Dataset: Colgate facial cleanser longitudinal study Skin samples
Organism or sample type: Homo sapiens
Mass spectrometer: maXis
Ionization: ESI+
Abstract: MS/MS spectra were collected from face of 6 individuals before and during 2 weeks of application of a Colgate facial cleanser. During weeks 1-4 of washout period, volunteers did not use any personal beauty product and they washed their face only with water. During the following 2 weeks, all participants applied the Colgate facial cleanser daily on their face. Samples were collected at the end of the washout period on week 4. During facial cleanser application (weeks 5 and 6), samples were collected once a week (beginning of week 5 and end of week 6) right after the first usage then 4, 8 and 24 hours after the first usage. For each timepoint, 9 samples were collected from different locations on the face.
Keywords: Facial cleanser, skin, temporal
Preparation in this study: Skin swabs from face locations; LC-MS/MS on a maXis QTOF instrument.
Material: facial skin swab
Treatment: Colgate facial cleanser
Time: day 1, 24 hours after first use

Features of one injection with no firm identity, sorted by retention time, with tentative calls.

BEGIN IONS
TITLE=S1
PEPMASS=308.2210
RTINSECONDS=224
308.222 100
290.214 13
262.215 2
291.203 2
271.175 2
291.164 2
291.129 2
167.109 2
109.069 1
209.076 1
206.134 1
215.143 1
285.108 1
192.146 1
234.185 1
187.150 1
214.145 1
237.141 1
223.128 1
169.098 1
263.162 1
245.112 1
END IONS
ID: Ion C18H30NO3+, likely [M+H]+ of C18H29NO3; structure open.

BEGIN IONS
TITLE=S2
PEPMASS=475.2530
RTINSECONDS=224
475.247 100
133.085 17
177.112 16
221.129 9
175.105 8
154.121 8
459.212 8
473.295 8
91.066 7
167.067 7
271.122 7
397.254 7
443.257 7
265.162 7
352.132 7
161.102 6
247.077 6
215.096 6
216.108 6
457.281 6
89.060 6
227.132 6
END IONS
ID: Ion formula probably C21H40NaO10+. Another ion of the same compound would help confirm this.

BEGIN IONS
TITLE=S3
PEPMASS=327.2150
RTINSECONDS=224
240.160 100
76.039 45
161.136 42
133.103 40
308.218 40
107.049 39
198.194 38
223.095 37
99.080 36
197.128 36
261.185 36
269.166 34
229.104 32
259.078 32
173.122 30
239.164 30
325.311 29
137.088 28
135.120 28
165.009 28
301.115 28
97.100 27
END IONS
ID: Ion formula probably C18H31O5+. This scan alone may not settle the call. Much of the strong signal is not assigned to this ion.

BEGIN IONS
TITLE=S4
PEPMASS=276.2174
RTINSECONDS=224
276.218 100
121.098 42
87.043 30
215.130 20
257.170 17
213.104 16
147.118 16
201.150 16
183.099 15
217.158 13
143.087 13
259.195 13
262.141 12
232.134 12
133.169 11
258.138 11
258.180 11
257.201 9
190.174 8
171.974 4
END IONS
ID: Small ions: 87.043 C4H7O2+. Formula: undetermined. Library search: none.

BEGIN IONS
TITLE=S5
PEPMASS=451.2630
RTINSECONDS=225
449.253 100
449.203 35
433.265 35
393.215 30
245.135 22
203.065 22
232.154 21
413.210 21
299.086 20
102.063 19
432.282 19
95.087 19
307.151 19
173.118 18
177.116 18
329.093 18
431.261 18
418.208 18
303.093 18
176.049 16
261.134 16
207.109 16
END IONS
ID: Small ions: 95.087 C7H11+. Formula: undetermined. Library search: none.

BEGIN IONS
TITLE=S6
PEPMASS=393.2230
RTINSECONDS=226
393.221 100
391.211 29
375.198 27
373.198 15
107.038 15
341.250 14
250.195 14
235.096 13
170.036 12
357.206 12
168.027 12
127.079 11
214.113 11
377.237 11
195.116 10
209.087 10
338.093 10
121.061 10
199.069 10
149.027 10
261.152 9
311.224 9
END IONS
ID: Ion formula probably C20H34NaO6+. This scan alone may not settle the call.

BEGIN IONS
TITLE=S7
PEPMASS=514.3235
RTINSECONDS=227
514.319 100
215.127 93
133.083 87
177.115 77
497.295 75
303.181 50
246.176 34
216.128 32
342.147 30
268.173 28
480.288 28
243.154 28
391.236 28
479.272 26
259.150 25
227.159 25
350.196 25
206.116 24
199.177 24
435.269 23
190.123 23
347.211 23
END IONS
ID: Ion formula probably C23H48NO11+. This scan alone may not settle the call.

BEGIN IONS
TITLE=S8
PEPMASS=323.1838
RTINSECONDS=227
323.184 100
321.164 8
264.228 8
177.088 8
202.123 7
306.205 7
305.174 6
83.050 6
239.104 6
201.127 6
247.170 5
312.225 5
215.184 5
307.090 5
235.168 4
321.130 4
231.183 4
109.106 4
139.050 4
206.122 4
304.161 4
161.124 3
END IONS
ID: Losses from the precursor: H2O to 305.174. Small ions: 83.050 C5H7O+. Formula: undetermined. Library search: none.
